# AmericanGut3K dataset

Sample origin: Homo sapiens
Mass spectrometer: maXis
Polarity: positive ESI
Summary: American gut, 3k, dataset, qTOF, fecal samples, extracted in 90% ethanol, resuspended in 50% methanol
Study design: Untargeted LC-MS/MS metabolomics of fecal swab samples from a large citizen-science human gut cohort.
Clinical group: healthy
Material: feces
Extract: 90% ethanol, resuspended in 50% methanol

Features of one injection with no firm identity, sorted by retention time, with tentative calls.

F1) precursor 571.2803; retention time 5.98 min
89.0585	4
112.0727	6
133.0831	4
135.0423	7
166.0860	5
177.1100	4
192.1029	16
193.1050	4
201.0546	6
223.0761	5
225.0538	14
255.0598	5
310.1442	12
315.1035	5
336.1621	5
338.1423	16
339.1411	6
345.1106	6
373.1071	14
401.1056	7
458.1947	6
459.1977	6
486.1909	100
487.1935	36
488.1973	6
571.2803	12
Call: Tentatively O=C(C1C=CC(c2ccc3c(c2)OCO3)C(C=Cc2ccc3c(c2)OCO3)C1C(=O)N1CCCCC1)N1CCCCC1 or a related isomer (C34H38N2O6, [M+H]+).
Fragment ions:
  571.2803: C34H39N2O6+ (precursor)
  486.1909: C29H28NO6+ loss of C5H11N
  458.1947: C28H28NO5+ loss of C6H11NO
  373.1071: C23H17O5+ loss of C11H22N2O
  345.1106: C22H17O4+
  310.1442: C22H18N2+•
  255.0598: C10H11N2O6+
  225.0538: C14H9O3+
  201.0546: C12H9O3+
  166.0860: C9H12NO2+
Possible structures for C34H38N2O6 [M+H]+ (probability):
  O=C(C1C=CC(c2ccc3c(c2)OCO3)C(C=Cc2ccc3c(c2)OCO3)C1C(=O)N1CCCCC1)N1CCCCC1 (0.29)
  O=C(C1C=CC(c2ccc3c(c2)OCO3)C(C(=O)N2CCCCC2)C1C=Cc1ccc2c(c1)OCO2)N1CCCCC1 (0.13)
  Pipercyclobutanamide A(rel), O=C(C=CC1C(C=Cc2ccc3c(c2)OCO3)C(C(=O)N2CCCCC2)C1c1ccc2c(c1)OCO2)N1CCCCC1 (0.05)
  O=C(C=CC1C(c2ccc3c(c2)OCO3)C=CC(C(=O)N2CCCCC2)C1c1ccc2c(c1)OCO2)N1CCCCC1 (0.05)
  O=C(C1C(C=Cc2ccc3c(c2)OCO3)C(C=Cc2ccc3c(c2)OCO3)C1C(=O)N1CCCCC1)N1CCCCC1 (0.03)
  not listed (0.45)

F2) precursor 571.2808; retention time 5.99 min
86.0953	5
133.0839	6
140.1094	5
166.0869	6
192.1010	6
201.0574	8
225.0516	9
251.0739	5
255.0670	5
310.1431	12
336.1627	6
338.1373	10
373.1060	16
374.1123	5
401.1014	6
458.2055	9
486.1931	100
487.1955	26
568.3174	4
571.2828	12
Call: Composition C34H39N2O6+; not identified further.

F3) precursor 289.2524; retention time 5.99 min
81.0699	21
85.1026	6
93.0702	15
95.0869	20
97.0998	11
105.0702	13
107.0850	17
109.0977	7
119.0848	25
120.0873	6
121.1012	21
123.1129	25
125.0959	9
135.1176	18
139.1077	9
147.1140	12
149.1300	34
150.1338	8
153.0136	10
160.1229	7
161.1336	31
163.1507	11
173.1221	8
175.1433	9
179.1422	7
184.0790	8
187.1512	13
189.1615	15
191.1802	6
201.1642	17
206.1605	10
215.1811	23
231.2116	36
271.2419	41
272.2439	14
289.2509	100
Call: Composition C20H33O+; not identified further.

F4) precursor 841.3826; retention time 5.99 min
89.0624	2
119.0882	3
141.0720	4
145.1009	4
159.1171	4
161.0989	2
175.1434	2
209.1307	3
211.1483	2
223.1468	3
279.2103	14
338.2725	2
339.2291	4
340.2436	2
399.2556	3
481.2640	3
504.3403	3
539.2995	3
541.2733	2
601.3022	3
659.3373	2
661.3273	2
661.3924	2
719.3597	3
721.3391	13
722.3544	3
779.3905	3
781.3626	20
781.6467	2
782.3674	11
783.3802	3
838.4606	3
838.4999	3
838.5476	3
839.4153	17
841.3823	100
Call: Tentative composition C41H54N8NaO10+. A better scan would help confirm this.
Fragment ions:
  841.3823: C41H54N8NaO10+ (precursor)
  782.3674: C39H51N8NaO8+•
  781.3626: C39H50N8NaO8+ loss of C2H4O2
  279.2103: C21H27+
  223.1468: C17H19+
  211.1483: C16H19+
  175.1434: C8H19N2O2+
  159.1171: C12H15+
  145.1009: C11H13+

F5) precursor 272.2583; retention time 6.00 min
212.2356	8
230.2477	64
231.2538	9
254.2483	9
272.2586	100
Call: Composition C16H34NO2+; not identified further. A better scan would help confirm this.
Fragment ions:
  272.2586: C16H34NO2+ (precursor)
  230.2477: C14H32NO+ loss of C2H2O
  212.2356: C14H30N+ loss of C2H4O2

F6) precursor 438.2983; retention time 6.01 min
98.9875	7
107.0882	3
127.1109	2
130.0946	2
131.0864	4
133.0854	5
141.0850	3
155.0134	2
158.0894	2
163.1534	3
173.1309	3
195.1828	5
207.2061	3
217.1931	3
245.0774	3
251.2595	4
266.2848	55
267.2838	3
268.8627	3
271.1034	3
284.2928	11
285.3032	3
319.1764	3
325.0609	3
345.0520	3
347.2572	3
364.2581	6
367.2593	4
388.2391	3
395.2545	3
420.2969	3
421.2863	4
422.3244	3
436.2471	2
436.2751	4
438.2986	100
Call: Composition C21H45NO6P+; not identified further.

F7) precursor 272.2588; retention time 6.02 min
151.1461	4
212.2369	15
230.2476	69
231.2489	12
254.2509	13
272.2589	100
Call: Composition C16H34NO2+; not identified further. A better scan would help confirm this.
Fragment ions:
  272.2589: C16H34NO2+ (precursor)
  230.2476: C14H32NO+ loss of C2H2O
  212.2369: C14H30N+ loss of C2H4O2
Possible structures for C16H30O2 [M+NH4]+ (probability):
  Dodecyl methacrylate, C=C(C)C(=O)OCCCCCCCCCCCC (0.16)
  not listed (0.84)

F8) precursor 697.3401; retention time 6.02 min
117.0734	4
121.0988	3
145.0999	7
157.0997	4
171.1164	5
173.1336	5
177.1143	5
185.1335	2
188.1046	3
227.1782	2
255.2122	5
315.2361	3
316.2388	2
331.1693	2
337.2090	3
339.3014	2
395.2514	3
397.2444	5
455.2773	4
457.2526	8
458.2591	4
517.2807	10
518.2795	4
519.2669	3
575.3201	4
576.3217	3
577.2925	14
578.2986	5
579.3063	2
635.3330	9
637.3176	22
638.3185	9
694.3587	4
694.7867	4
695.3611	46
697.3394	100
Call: Tentative composition C33H54NaO14+. A better scan would help confirm this.

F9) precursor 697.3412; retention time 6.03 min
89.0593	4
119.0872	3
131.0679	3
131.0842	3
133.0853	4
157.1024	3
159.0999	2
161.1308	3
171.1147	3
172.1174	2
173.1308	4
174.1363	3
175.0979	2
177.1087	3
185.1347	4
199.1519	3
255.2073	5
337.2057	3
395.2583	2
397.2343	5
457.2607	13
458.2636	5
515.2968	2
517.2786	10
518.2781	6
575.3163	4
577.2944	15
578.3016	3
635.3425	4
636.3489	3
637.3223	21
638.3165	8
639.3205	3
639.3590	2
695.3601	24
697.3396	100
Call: Tentative composition C33H54NaO14+. A better scan would help confirm this.

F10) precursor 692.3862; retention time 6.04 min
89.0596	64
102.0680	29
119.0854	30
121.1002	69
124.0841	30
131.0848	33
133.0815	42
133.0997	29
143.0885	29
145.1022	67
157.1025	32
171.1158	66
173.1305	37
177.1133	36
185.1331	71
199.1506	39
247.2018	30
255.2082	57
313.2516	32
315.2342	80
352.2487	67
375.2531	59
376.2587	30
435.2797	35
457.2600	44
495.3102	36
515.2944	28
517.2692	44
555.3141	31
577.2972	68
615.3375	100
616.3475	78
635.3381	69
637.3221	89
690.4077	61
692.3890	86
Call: Small ions: 171.1158 C13H15+, 131.0848 C10H11+, 121.1002 C9H13+, 119.0854 C9H11+, 89.0596 C4H9O2+. Often a marker: 89.0596 (polyethylene glycol unit); isomers are possible.

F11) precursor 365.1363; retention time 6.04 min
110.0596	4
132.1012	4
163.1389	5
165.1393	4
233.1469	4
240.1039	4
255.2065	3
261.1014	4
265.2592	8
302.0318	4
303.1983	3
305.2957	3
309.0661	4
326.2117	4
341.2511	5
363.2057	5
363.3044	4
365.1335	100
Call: Composition C20H22NaO5+; not identified further. Another ion of the same compound would help confirm this.

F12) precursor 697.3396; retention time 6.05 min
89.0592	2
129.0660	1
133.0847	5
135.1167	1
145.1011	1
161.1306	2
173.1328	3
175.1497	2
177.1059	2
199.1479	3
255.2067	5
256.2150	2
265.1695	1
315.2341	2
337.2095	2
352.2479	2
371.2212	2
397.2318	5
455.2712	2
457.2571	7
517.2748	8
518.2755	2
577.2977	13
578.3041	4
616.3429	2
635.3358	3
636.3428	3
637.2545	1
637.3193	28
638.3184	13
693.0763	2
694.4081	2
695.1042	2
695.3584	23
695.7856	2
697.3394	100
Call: Tentative composition C33H54NaO14+. A better scan would help confirm this.
Fragment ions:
  697.3394: C33H54NaO14+ (precursor)
  635.3358: C32H52NaO11+ loss of CH2O3
  578.3041: C29H47NaO10+•
  517.2748: C27H42NaO8+ loss of C6H12O6
  371.2212: C23H31O4+
  199.1479: C15H19+
  173.1328: C13H17+
  145.1011: C11H13+
  135.1167: C10H15+
  133.0847: C6H13O3+
  89.0592: C4H9O2+

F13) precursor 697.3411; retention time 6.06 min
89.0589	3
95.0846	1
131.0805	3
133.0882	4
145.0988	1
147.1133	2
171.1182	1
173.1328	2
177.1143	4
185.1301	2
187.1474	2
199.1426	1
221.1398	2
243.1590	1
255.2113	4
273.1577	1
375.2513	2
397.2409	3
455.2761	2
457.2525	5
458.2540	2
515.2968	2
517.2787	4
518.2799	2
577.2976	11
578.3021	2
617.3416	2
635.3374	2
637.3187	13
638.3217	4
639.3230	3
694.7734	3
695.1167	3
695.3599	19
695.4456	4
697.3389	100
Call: Tentative composition C33H54NaO14+. A better scan would help confirm this.

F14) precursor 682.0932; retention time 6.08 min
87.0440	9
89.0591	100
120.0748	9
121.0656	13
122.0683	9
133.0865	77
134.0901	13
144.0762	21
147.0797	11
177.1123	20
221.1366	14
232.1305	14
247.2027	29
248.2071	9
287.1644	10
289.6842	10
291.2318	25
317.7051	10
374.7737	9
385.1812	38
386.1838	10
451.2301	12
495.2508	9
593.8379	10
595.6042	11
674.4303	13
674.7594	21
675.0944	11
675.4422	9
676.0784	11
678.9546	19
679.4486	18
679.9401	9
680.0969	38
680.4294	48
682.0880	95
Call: Small ions: 144.0762 C5H10N3O2+, 89.0591 C4H9O2+, 87.0440 C4H7O2+. Often a marker: 89.0591 (polyethylene glycol unit); isomers are possible.

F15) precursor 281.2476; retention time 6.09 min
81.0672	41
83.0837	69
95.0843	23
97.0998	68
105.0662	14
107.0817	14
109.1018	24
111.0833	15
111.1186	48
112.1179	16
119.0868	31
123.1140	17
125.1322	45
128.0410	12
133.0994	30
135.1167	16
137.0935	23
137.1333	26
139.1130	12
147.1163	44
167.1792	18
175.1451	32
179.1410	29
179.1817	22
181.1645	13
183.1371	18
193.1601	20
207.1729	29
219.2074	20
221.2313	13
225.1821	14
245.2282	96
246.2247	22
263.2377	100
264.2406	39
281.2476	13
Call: Composition C18H33O2+; not identified further. A better scan would help confirm this.

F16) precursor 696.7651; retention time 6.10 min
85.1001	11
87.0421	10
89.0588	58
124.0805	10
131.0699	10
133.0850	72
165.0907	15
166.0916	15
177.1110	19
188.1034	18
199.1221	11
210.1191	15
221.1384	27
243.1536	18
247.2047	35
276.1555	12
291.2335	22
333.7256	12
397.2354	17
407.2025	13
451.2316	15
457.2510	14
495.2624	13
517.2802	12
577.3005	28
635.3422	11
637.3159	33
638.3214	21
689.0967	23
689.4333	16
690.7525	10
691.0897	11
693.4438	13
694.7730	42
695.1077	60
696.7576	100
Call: Small ions: 165.0907 C10H13O2+, 131.0699 C6H11O3+, 89.0588 C4H9O2+. Often a marker: 89.0588 (polyethylene glycol unit); isomers are possible.
